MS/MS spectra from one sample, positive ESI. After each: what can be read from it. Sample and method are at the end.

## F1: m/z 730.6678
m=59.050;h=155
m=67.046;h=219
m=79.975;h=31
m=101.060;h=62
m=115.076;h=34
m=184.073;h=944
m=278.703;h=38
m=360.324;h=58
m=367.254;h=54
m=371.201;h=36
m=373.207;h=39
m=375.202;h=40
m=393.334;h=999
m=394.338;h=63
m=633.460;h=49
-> By mass alone: 101.060 C5H9O2+, 59.050 C3H7O+. No formula scored well. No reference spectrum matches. Observed at 39.8 min.

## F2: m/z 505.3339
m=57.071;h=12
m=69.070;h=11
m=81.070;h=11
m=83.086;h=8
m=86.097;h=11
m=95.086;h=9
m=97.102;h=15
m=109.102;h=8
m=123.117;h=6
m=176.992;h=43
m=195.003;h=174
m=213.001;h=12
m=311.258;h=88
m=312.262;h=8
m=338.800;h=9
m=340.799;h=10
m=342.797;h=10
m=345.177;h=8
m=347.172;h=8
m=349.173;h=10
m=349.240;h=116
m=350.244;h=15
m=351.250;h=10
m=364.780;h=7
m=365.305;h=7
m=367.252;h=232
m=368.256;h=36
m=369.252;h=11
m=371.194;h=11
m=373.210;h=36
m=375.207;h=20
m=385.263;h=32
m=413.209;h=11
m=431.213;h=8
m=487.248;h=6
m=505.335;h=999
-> The ion is C24H50NaO9+. Another ion of the same compound would help confirm this. Observed at 39.8 min.

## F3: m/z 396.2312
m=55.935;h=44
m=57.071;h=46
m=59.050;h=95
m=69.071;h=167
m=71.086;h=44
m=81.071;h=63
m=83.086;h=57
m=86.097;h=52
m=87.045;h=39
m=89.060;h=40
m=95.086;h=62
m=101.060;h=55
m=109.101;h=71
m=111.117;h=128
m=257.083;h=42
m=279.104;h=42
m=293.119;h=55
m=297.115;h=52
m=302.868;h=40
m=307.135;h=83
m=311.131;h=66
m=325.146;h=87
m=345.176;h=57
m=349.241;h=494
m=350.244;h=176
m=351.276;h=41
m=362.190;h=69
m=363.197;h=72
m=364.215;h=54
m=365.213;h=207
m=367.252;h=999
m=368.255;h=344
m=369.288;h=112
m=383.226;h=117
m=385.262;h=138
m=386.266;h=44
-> By mass alone: 111.117 C8H15+, 109.101 C8H13+, 101.060 C5H9O2+, 95.086 C7H11+, 86.097 C5H12N+, 83.086 C6H11+, 81.071 C6H9+, 69.071 C5H9+, 59.050 C3H7O+. No formula scored well. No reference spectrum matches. Observed at 39.8 min.

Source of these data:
Sample origin: Bathymodiolus azoricus
Acquired on: Q Exactive
Preparation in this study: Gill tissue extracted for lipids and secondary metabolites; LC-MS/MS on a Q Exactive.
Material: gill tissue
Dataset: Bathymodiolus comp
